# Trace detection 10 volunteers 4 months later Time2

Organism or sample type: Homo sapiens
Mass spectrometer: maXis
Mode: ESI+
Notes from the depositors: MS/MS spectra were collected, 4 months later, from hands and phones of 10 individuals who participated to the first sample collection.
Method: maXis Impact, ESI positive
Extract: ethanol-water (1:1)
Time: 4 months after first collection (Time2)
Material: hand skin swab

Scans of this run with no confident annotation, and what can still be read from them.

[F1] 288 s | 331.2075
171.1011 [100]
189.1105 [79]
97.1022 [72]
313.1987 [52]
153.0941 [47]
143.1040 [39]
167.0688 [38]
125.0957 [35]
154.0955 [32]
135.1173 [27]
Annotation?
Best ion formula, uncertain: C17H31O6+. A better scan would help confirm this. Much of the strong signal is not assigned to this ion.

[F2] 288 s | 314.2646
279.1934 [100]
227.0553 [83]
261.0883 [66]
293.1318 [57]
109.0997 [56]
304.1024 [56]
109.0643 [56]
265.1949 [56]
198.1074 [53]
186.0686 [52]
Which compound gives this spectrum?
Best ion formula, uncertain: C18H36NO3+. A better scan would help confirm this. Much of the strong signal is not assigned to this ion.

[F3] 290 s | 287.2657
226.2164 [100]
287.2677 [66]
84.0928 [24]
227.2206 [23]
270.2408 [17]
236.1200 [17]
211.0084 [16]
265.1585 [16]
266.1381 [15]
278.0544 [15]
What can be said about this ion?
Best ion formula, uncertain: C16H35N2O2+. A better scan would help confirm this.
